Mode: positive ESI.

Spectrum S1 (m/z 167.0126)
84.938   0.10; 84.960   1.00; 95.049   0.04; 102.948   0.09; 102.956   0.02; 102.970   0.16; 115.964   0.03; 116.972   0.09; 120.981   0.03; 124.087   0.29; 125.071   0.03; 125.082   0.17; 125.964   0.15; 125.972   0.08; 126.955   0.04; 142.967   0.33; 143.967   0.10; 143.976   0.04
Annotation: Reads as inorganic or metal-containing ion. Estimated probability 0.80. RT 7.9 min.

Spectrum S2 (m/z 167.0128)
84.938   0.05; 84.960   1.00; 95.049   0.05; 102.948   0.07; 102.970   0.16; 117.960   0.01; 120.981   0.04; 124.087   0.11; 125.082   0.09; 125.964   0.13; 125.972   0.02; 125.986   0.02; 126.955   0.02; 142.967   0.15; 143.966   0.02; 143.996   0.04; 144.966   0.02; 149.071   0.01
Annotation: Reads as inorganic or metal-containing ion. Estimated probability 0.80. RT 7.5 min.

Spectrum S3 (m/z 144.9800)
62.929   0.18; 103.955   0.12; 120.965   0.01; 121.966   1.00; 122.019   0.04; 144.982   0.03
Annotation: Reads as inorganic or metal-containing ion. Estimated probability 0.80. RT 7.8 min.

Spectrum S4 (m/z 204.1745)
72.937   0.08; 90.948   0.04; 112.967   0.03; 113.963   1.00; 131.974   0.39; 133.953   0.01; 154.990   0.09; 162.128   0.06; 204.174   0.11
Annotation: Best ion formula, uncertain: C14H22N+. Another ion of the same compound would help confirm this. Some main peaks are unassigned, so the spectrum may be mixed. RT 7.9 min.

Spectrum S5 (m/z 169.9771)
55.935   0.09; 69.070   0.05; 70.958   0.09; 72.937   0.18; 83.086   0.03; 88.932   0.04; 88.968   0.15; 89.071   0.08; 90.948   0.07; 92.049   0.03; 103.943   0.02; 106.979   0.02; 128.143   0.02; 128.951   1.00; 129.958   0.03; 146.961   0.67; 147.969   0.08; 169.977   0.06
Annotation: Reads as inorganic or metal-containing ion. Estimated probability 0.80. RT 7.8 min.

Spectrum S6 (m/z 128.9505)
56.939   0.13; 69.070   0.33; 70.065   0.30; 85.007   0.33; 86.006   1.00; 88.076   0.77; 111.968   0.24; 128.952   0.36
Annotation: No annotation. RT 7.5 min.

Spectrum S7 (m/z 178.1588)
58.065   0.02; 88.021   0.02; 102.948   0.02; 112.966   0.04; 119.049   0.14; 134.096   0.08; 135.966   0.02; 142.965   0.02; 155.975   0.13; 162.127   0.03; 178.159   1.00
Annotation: Best ion formula, uncertain: C12H20N+. RT 8.0 min.

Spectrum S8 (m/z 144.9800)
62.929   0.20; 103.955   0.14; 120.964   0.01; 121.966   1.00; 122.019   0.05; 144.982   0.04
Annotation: Reads as inorganic or metal-containing ion. Estimated probability 0.80. RT 7.7 min.

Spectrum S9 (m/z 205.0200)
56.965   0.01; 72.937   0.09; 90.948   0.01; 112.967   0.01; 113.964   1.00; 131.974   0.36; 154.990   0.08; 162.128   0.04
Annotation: Reads as inorganic or metal-containing ion. Estimated probability 0.80. RT 7.6 min.

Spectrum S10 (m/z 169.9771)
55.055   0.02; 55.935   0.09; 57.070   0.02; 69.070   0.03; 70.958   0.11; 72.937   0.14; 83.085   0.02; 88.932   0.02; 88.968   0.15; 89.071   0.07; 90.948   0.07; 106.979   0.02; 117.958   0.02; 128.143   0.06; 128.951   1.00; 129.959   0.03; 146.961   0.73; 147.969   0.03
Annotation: Reads as inorganic or metal-containing ion. Estimated probability 0.80. RT 7.9 min.

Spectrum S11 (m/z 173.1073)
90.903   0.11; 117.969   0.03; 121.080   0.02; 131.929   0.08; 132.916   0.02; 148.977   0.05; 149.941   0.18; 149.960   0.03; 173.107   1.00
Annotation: Reads as inorganic or metal-containing ion. Estimated probability 0.80. RT 7.6 min.

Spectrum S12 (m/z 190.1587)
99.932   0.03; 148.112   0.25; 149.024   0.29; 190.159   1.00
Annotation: Likely formula C13H19N ([M+H]+, ion C13H20N+). RT 7.9 min.

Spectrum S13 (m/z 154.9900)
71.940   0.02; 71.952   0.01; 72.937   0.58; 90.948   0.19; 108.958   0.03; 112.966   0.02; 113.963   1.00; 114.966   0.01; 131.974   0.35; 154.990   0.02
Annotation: Reads as inorganic or metal-containing ion. Estimated probability 0.80. RT 7.9 min.

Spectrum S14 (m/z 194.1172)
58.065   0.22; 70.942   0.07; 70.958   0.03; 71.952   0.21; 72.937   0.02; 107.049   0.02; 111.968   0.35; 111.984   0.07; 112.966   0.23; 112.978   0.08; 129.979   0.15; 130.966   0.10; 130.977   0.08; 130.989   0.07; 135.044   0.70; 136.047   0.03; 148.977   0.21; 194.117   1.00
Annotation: Likely formula C11H16NO2 ([M]+, ion C11H16NO2+). RT 7.8 min.

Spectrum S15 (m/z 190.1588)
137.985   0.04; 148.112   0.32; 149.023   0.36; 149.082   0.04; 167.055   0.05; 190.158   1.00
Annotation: Best ion formula, uncertain: C13H20N+. RT 7.6 min.

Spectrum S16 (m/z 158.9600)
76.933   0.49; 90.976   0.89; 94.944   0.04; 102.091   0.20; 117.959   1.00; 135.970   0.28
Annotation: Reads as inorganic or metal-containing ion. Estimated probability 0.80. RT 7.6 min.

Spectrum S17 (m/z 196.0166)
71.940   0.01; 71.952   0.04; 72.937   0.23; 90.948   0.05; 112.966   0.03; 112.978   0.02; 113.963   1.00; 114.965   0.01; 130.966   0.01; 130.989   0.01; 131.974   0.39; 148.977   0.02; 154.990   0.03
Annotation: Reads as inorganic or metal-containing ion. Estimated probability 0.80. RT 7.6 min.

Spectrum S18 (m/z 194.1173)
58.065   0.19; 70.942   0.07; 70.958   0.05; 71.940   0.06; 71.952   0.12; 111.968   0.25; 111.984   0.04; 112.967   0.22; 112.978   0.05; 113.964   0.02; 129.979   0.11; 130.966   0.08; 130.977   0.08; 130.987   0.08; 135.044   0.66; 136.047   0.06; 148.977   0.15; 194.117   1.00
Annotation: Likely formula C11H16NO2 ([M]+, ion C11H16NO2+). RT 7.9 min.

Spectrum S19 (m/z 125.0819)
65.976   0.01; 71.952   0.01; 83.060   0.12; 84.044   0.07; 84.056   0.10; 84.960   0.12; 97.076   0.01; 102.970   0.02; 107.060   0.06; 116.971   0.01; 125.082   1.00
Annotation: Best ion formula, uncertain: C5H9N4+. RT 8.0 min.

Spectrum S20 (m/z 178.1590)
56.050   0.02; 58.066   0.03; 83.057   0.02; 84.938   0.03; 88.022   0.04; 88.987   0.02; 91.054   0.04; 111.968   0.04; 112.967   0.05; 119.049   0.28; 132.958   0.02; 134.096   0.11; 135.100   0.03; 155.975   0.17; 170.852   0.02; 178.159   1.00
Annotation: Best ion formula, uncertain: C12H20N+. RT 7.5 min.

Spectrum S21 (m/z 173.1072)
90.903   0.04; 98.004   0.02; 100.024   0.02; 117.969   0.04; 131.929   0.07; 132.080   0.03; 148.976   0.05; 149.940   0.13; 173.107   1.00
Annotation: Reads as inorganic or metal-containing ion. Estimated probability 0.80. RT 7.7 min.

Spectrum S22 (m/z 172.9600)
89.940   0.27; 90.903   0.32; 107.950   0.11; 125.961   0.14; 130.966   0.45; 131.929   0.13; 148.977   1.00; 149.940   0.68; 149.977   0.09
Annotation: Reads as inorganic or metal-containing ion. Estimated probability 0.80. RT 7.6 min.

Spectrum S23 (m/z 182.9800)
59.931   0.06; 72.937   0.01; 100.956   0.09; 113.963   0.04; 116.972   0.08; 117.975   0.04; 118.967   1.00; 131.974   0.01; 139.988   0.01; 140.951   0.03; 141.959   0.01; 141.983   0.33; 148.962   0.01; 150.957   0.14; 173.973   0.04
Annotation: Reads as inorganic or metal-containing ion. Estimated probability 0.80. RT 7.7 min.

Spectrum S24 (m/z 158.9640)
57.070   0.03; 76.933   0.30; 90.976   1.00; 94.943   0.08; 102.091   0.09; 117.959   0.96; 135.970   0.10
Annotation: Reads as inorganic or metal-containing ion. Estimated probability 0.80. RT 8.0 min.

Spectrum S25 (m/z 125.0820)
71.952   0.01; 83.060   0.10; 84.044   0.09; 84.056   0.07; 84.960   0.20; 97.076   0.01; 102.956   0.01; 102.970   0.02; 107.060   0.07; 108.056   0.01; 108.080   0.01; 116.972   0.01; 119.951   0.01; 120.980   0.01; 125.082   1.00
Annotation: Best ion formula, uncertain: C5H9N4+. RT 7.8 min.

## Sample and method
Acquired on: Q Exactive
Run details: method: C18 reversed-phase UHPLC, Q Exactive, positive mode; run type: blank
Study: SEED - Rat Cecum
Keywords: SEED, CMI, rat, cecum
MassIVE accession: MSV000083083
